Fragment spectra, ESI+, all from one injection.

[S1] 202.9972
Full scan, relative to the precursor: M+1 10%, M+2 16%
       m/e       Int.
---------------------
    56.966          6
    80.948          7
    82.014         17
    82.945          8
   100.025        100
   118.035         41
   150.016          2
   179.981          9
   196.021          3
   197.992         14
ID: Reads as magnesium adduct ion (MgC4H7N2O4S+). Estimated probability 0.50. RT 51 s. Collision energy 50.

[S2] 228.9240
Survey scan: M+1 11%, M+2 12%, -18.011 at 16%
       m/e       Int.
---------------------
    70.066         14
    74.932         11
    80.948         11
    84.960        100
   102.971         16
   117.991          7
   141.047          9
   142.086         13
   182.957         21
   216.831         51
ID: Likely inorganic or metal-containing ion. Estimated probability 0.65. RT 51 s. Collision energy 50.

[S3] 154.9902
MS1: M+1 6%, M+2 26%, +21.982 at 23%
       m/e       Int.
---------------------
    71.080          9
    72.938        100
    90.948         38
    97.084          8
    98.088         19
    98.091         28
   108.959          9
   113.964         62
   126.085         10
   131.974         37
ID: Likely inorganic or metal-containing ion. A better scan would help confirm this. Estimated probability 0.78. RT 52 s. Collision energy 50.

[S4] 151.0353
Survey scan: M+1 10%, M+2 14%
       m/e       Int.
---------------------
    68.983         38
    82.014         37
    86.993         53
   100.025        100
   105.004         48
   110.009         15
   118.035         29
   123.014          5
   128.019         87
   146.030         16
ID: Reads as magnesium adduct ion (MgC5H7N2O2+). Estimated probability 0.79. RT 53 s. Collision energy 50.

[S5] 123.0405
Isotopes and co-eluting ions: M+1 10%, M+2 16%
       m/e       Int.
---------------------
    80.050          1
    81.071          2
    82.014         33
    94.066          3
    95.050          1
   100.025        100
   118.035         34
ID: Reads as magnesium adduct ion (MgC4H7N2O+). Estimated probability 0.75. RT 53 s. Collision energy 50.

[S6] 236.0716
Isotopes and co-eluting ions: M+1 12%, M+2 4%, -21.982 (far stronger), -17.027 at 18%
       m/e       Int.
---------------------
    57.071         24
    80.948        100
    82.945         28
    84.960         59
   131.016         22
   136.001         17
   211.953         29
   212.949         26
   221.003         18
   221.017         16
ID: Formula: undetermined. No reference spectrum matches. RT 53 s. Collision energy 50.

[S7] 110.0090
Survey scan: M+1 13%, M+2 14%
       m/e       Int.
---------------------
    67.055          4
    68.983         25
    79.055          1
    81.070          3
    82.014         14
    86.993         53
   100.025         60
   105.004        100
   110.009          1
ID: Reads as magnesium adduct ion (MgC3H4NO2+). Estimated probability 0.97. RT 53 s. Collision energy 50.

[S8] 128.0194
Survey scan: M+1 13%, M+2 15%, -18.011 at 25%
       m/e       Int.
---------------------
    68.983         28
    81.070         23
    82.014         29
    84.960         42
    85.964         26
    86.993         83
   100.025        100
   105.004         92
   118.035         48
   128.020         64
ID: Reads as magnesium adduct ion (MgC3H6NO3+). Estimated probability 0.86. RT 53 s. Collision energy 50.

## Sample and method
Acquired on: Thermo Q Exactive HF hybrid Orbitrap
Study design: Particulate metabolites were measured in surface seawater near the Hawaiian coast during a volcanic eruption. Stations differ in impact from lava-driven upwelling, with one station inside a phytoplankton bloom and another oligotrophic. The study asks how community metabolism differs between them.
Run type: pooled QC
Sample metadata: material: Phytoplankton
Project: Kīlauea lava fuels phytoplankton bloom in the North Pacific Ocean - study of particulate metabolites
Accession: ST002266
